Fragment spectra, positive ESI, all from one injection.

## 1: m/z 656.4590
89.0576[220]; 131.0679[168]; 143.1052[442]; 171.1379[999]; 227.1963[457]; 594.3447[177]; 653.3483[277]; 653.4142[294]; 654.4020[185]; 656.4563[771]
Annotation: Ion formula C32H66NO12+; adduct and structure open. A better scan would help confirm this. Observed at 395 s.

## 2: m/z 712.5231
89.0577[197]; 133.0819[445]; 183.1386[100] C11H19O2+; 199.1325[123] C11H19O3+; 227.2003[136] C14H27O2+; 307.2634[616] C20H35O2+; 325.2718[999] C20H37O3+; 326.2784[303]; 709.3671[89]; 712.5179[952] precursor
Annotation: Tentative composition C36H74NO12+. A better scan would help confirm this. Estimated probability 0.73. Observed at 399 s.
Candidates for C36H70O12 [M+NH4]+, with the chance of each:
  CCCCCCC(O)CC=CCCCCCCCC(=O)OCCOCCOCCOCCOCCOCCOCCOCCOCCO (in silico), p=10%
  none of these, p=90%

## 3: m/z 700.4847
87.0430[166] C4H7O2+; 116.8795[30]; 133.0856[41] C6H13O3+; 227.2001[999] C14H27O2+; 228.2026[76]; 359.2780[41] C20H39O5+; 637.3520[40]; 697.3750[128]; 698.3835[33]; 700.4843[974] precursor
Annotation: Likely CCCCCCCCCCCC(=O)OCCOCCOCCOCCOCCOCCOCCOCCOCCOCCOC(C)=O or a close isomer (C34H66O13, [M+NH4]+). Likely class: Fatty Acyls. Estimated probability 0.74. Observed at 402 s.
Candidates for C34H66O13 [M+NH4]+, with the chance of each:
  CCCCCCCCCCCC(=O)OCCOCCOCCOCCOCCOCCOCCOCCOCCOCCOC(C)=O, p=74%
  none of these, p=26%

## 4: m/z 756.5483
89.0601[255] C4H9O2+; 133.0872[253]; 183.1386[273] C11H19O2+; 199.1346[232] C14H17N+•; 307.2619[547] C20H35O2+; 325.2742[960] C20H37O3+; 326.2820[191] C23H36N+; 753.3924[615]; 754.4058[296]; 756.5443[999] precursor
Annotation: Tentative composition C38H78NO13+. A better scan would help confirm this. Estimated probability 0.79. Observed at 398 s.

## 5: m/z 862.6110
89.0596[44] C4H9O2+; 133.0853[88] C6H13O3+; 177.1108[39]; 255.2313[999] C16H31O2+; 256.2350[169]; 845.5920[33]; 862.6118[750] precursor
Annotation: Likely CCCCCCCCCCCCCC(=O)OCCOCCOCCOCCOCCOCCOCCOCCOCCOCCOCCOCCOCCOCCO or a close isomer (C42H84O16, [M+NH4]+). Estimated probability 0.78. Observed at 407 s.
Candidates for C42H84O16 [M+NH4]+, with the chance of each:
  CCCCCCCCCCCCCC(=O)OCCOCCOCCOCCOCCOCCOCCOCCOCCOCCOCCOCCOCCOCCO, p=78%
  none of these, p=22%

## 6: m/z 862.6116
89.0588[65] C4H9O2+; 133.0849[94] C6H13O3+; 177.1112[43] C8H17O4+; 255.2311[999] C16H31O2+; 256.2349[160]; 257.2374[23]; 845.5778[21]; 862.6086[391] precursor
Annotation: Likely CCCCCCCCCCCCCC(=O)OCCOCCOCCOCCOCCOCCOCCOCCOCCOCCOCCOCCOCCOCCO or a close isomer (C42H84O16, [M+NH4]+). Estimated probability 0.78. Observed at 408 s.
Candidates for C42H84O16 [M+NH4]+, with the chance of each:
  CCCCCCCCCCCCCC(=O)OCCOCCOCCOCCOCCOCCOCCOCCOCCOCCOCCOCCOCCOCCO, p=78%
  none of these, p=22%

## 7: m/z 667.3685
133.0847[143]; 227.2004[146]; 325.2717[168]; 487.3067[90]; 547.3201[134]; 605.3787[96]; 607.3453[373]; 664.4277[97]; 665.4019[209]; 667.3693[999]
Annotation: Neutral losses: C2H4O2 to 607.3453, C6H12O6 to 487.3067. Formula: undetermined. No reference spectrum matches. Observed at 404 s.

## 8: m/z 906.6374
89.0591[95] C4H9O2+; 133.0855[96] C6H13O3+; 177.1104[31]; 255.2316[999] C16H31O2+; 256.2351[189]; 257.2371[27]; 299.2591[21]; 906.6411[436] precursor
Annotation: Likely CCCCCCCCCCCCCC(=O)OCCOCCOCCOCCOCCOCCOCCOCCOCCOCCOCCOCCOCCOCCOCCO or a close isomer (C44H88O17, [M+NH4]+). Likely class: Fatty Acyls. Estimated probability 0.78. Observed at 407 s.
Candidates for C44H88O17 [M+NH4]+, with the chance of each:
  CCCCCCCCCCCCCC(=O)OCCOCCOCCOCCOCCOCCOCCOCCOCCOCCOCCOCCOCCOCCOCCO, p=78%
  none of these, p=22%

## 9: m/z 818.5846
89.0592[57] C4H9O2+; 133.0850[95] C6H13O3+; 177.1113[28]; 255.2312[999] C16H31O2+; 256.2352[174]; 801.5593[48] C40H81O15+; 802.5598[23]; 818.5848[808] precursor
Annotation: Likely CCCCCCCCCCCCCC(=O)OCCOCCOCCOCCOCCOCCOCCOCCOCCOCCOCCOCCOCCO or a close isomer (C40H80O15, [M+NH4]+). Estimated probability 0.78. Observed at 408 s.
Candidates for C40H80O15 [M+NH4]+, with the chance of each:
  CCCCCCCCCCCCCC(=O)OCCOCCOCCOCCOCCOCCOCCOCCOCCOCCOCCOCCOCCO, p=78%
  none of these, p=22%

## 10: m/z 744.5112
87.0435[154] C4H7O2+; 88.0474[47]; 89.0595[102] C4H9O2+; 133.0870[36]; 147.1133[38]; 185.1291[40]; 215.1773[33]; 227.2002[999] C14H27O2+; 228.2003[97]; 744.5129[524] precursor
Annotation: Tentative composition C36H74NO14+. A better scan would help confirm this. Estimated probability 0.71. Observed at 402 s.

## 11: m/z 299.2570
81.0695[152] C6H9+; 83.0843[251]; 97.1025[94]; 123.1166[181] C9H15+; 141.1269[317] C9H17O+; 142.1296[94]; 253.2513[196] C17H33O+; 263.2369[239] C18H31O+; 281.2465[373] C18H33O2+; 299.2576[999] precursor
Annotation: Likely formula C18H34O3 ([M+H]+, ion C18H35O3+). Estimated probability 0.84. Observed at 396 s.
Candidates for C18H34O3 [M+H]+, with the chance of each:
  10-Oxooctadecanoic acid, CCCCCCCCC(=O)CCCCCCCCC(=O)O, p=25%
  FA 18:1+1O, CCCCCCCCC1OC1CCCCCCCC(=O)O, p=5%
  none of these, p=70%

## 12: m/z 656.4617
87.0428[169]; 89.0602[61] C4H9O2+; 133.0846[68]; 227.2001[999] C14H27O2+; 228.2030[242]; 255.2310[27]; 428.2592[20]; 567.4353[21]; 653.3960[41]; 656.4595[500] precursor
Annotation: Likely CCCCCCCCCCCC(=O)OCCOCCOCCOCCOCCOCCOCCOCCOCCOC(C)=O or a close isomer (C32H62O12, [M+NH4]+). A better scan would help confirm this. Estimated probability 0.75. Observed at 404 s.
Candidates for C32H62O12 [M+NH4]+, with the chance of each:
  CCCCCCCCCCCC(=O)OCCOCCOCCOCCOCCOCCOCCOCCOCCOC(C)=O, p=75%
  none of these, p=25%

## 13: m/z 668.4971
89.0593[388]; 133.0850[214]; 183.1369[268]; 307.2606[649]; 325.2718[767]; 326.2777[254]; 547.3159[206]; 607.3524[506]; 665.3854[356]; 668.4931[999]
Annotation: Fragments with one fitting formula: 89.0593 C4H9O2+. Often a marker: 89.0593 (polyethylene glycol unit); isomers are possible. Formula: undetermined. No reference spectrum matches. Observed at 402 s.

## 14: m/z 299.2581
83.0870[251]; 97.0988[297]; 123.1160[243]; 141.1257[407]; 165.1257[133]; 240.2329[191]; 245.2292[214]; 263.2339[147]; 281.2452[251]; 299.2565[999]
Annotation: Ion formula C18H35O3+; adduct and structure open. Observed at 397 s.

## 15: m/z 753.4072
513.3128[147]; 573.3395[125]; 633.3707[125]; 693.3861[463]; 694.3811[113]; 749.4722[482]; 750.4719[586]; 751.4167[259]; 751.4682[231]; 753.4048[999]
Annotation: Neutral losses: C2H4O2 to 693.3861. Formula: undetermined. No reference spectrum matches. Observed at 402 s.

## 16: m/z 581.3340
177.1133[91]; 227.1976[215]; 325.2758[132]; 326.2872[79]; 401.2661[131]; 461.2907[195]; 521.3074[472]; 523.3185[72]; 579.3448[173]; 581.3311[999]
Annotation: Tentative composition C31H49O10+. A better scan would help confirm this. Observed at 402 s.

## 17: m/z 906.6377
89.0605[85] C4H9O2+; 133.0853[113] C6H13O3+; 177.1128[28]; 255.2311[999] C16H31O2+; 256.2354[201]; 257.2312[21]; 889.6053[36]; 906.6370[867] precursor
Annotation: Likely CCCCCCCCCCCCCC(=O)OCCOCCOCCOCCOCCOCCOCCOCCOCCOCCOCCOCCOCCOCCOCCO or a close isomer (C44H88O17, [M+NH4]+). Estimated probability 0.78. Observed at 405 s.
Candidates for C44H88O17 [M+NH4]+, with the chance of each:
  CCCCCCCCCCCCCC(=O)OCCOCCOCCOCCOCCOCCOCCOCCOCCOCCOCCOCCOCCOCCOCCO, p=78%
  none of these, p=22%

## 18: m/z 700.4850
87.0432[196] C4H7O2+; 89.0604[61] C4H9O2+; 131.0698[37]; 133.0832[63]; 227.1993[999] C14H27O2+; 228.2032[70]; 275.2190[37]; 697.3739[133]; 698.3689[32]; 700.4857[873] precursor
Annotation: [M+NH4]+ of C34H66O13; a weak lead is CCCCCCCCCCCC(=O)OCCOCCOCCOCCOCCOCCOCCOCCOCCOCCOC(C)=O or something close to it. A better scan would help confirm this. Estimated probability 0.69. Observed at 403 s.
Candidates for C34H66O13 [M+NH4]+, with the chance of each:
  CCCCCCCCCCCC(=O)OCCOCCOCCOCCOCCOCCOCCOCCOCCOCCOC(C)=O, p=69%
  CCCCCCCCCCCC(=O)OCCOCCOCCOCCOCCOCCOCCOCCOCCOCCC(=O)OC, p=3%
  none of these, p=28%

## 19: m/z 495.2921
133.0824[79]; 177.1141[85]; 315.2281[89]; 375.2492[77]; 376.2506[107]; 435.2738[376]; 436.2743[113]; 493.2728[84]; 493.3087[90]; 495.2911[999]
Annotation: Tentative composition C25H44NaO8+. Observed at 400 s.

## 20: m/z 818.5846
89.0596[46] C4H9O2+; 133.0845[59]; 177.1125[23]; 255.2311[999] C16H31O2+; 256.2343[156]; 801.5624[31]; 818.5825[430] precursor
Annotation: Likely CCCCCCCCCCCCCC(=O)OCCOCCOCCOCCOCCOCCOCCOCCOCCOCCOCCOCCOCCO or a close isomer (C40H80O15, [M+NH4]+). Estimated probability 0.78. Observed at 410 s.
Candidates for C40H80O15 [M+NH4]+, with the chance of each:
  CCCCCCCCCCCCCC(=O)OCCOCCOCCOCCOCCOCCOCCOCCOCCOCCOCCOCCOCCO, p=78%
  none of these, p=22%

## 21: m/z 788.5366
87.0434[249] C4H7O2+; 89.0590[100] C4H9O2+; 159.1166[94] C12H15+; 227.1988[999] C14H27O2+; 228.1987[114]; 549.3399[107]; 785.0622[91]; 786.4174[93]; 786.4711[87]; 788.5402[939] precursor
Annotation: [M+NH4]+ of C38H74O15; a weak lead is CCCCCCCCCCCC(=O)OCCOCCOCCOCCOCCOCCOCCOCCOCCOCCOCCOCCOC(C)=O or something close to it. Likely class: Fatty Acyls. A better scan would help confirm this. Estimated probability 0.66. Observed at 401 s.
Candidates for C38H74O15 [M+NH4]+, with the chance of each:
  CCCCCCCCCCCC(=O)OCCOCCOCCOCCOCCOCCOCCOCCOCCOCCOCCOCCOC(C)=O, p=66%
  CCCCCCCCCCCC(=O)OCCOCCOCCOCCOCCOCCOCCOCCOCCOCCOCCOCCC(=O)OC, p=4%
  none of these, p=30%

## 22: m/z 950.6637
89.0591[166] C4H9O2+; 133.0856[96] C6H13O3+; 177.1128[44] C8H17O4+; 255.2311[999] C16H31O2+; 256.2367[214]; 257.2364[42]; 387.3118[31]; 933.6385[28]; 934.6505[24]; 950.6611[483] precursor
Annotation: Likely CCCCCCCCCCCCCC(=O)OCCOCCOCCOCCOCCOCCOCCOCCOCCOCCOCCOCCOCCOCCOCCOCCO or a close isomer (C46H92O18, [M+NH4]+). Likely class: Fatty Acyls. Estimated probability 0.72. Observed at 406 s.
Candidates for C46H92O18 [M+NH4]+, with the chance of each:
  CCCCCCCCCCCCCC(=O)OCCOCCOCCOCCOCCOCCOCCOCCOCCOCCOCCOCCOCCOCCOCCOCCO, p=72%
  none of these, p=28%

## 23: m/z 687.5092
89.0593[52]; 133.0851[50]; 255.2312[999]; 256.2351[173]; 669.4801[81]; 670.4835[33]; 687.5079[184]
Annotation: Tentative composition C35H73O12+. What was isolated is the M+2 isotope of that ion. Estimated probability 0.56. Observed at 410 s.

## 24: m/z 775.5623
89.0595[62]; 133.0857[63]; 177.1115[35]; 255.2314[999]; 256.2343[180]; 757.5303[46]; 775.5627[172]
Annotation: Tentative composition C39H81O14+. What was isolated is the M+2 isotope of that ion. Estimated probability 0.55. Observed at 409 s.

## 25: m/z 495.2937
131.0879[57]; 137.1302[45]; 145.0173[57]; 221.1379[76] C10H21O5+; 227.2003[61] C14H27O2+; 305.1148[52]; 375.2491[189] C21H36NaO4+; 435.2725[334]; 493.3142[223]; 495.2913[999] precursor
Annotation: Tentative composition C25H44NaO8+. Estimated probability 0.53. Observed at 399 s.

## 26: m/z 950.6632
89.0592[102] C4H9O2+; 133.0854[121] C6H13O3+; 177.1110[30]; 221.1378[20]; 255.2312[999] C16H31O2+; 256.2347[184]; 299.2644[25]; 950.6686[348] precursor
Annotation: Likely CCCCCCCCCCCCCC(=O)OCCOCCOCCOCCOCCOCCOCCOCCOCCOCCOCCOCCOCCOCCOCCOCCO or a close isomer (C46H92O18, [M+NH4]+). Estimated probability 0.74. Observed at 405 s.
Candidates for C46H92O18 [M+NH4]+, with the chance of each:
  CCCCCCCCCCCCCC(=O)OCCOCCOCCOCCOCCOCCOCCOCCOCCOCCOCCOCCOCCOCCOCCOCCO, p=74%
  none of these, p=26%

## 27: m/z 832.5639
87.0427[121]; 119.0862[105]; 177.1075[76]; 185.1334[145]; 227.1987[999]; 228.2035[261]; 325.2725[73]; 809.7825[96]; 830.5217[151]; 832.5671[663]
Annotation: Fragments with one fitting formula: 119.0862 C9H11+. Formula: undetermined. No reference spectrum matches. Observed at 398 s.

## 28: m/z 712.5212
117.0941[99]; 133.0873[97]; 177.1107[102] C8H17O4+; 245.2258[122] C18H29+; 307.2628[357] C20H35O2+; 325.2734[718] C20H37O3+; 326.2776[86]; 419.2338[92]; 677.4843[92] C36H69O11+; 712.5193[999] precursor
Annotation: Tentative composition C36H74NO12+. A better scan would help confirm this. Estimated probability 0.73. Observed at 401 s.
Candidates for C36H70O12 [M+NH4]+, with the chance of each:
  CCCCCCC(O)CC=CCCCCCCCC(=O)OCCOCCOCCOCCOCCOCCOCCOCCOCCO (in silico), p=10%
  none of these, p=90%

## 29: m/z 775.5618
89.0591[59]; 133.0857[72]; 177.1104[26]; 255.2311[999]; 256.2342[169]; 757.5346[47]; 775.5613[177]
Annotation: Tentative composition C39H81O14+. What was isolated is the M+2 isotope of that ion. Estimated probability 0.66. Observed at 408 s.

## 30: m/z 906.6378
89.0594[72] C4H9O2+; 133.0848[100] C6H13O3+; 177.1101[32]; 255.2310[999] C16H31O2+; 256.2356[157]; 889.6161[22]; 906.6369[379] precursor
Annotation: Likely CCCCCCCCCCCCCC(=O)OCCOCCOCCOCCOCCOCCOCCOCCOCCOCCOCCOCCOCCOCCOCCO or a close isomer (C44H88O17, [M+NH4]+). Estimated probability 0.78. Observed at 406 s.
Candidates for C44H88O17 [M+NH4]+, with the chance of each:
  CCCCCCCCCCCCCC(=O)OCCOCCOCCOCCOCCOCCOCCOCCOCCOCCOCCOCCOCCOCCOCCO, p=78%
  none of these, p=22%

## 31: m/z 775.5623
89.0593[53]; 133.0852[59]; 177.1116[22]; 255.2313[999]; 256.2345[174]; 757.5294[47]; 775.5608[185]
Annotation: Tentative composition C39H81O14+. What was isolated is the M+2 isotope of that ion. Estimated probability 0.63. Observed at 409 s.

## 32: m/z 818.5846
89.0593[65] C4H9O2+; 133.0852[86] C6H13O3+; 177.1110[31]; 255.2311[999] C16H31O2+; 256.2350[175]; 801.5558[62] C40H81O15+; 802.5644[25]; 818.5842[857] precursor
Annotation: Likely CCCCCCCCCCCCCC(=O)OCCOCCOCCOCCOCCOCCOCCOCCOCCOCCOCCOCCOCCO or a close isomer (C40H80O15, [M+NH4]+). Likely class: Fatty Acyls. Estimated probability 0.78. Observed at 408 s.
Candidates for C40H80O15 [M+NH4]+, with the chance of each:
  CCCCCCCCCCCCCC(=O)OCCOCCOCCOCCOCCOCCOCCOCCOCCOCCOCCOCCOCCO, p=78%
  none of these, p=22%

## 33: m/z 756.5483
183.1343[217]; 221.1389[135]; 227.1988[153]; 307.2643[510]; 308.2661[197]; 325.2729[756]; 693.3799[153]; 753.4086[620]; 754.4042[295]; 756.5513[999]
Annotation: Formula: undetermined. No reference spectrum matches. Observed at 399 s.

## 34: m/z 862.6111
89.0600[68] C4H9O2+; 133.0849[90] C6H13O3+; 177.1113[35]; 255.2314[999] C16H31O2+; 256.2352[137]; 845.5906[26]; 862.6119[421] precursor
Annotation: Likely CCCCCCCCCCCCCC(=O)OCCOCCOCCOCCOCCOCCOCCOCCOCCOCCOCCOCCOCCOCCO or a close isomer (C42H84O16, [M+NH4]+). Estimated probability 0.78. Observed at 409 s.
Candidates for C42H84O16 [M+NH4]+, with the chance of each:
  CCCCCCCCCCCCCC(=O)OCCOCCOCCOCCOCCOCCOCCOCCOCCOCCOCCOCCOCCOCCO, p=78%
  none of these, p=22%

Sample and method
Species: Homo sapiens
Mass spectrometer: maXis impact HD
Study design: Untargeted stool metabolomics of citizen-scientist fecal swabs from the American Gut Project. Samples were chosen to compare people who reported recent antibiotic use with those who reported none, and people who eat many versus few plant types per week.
Material: stool (fecal swab)
Extract: 90% ethanol-water
Method: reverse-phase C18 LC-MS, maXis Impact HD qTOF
Project: American Gut Phase 1 - Metabolomics
Repository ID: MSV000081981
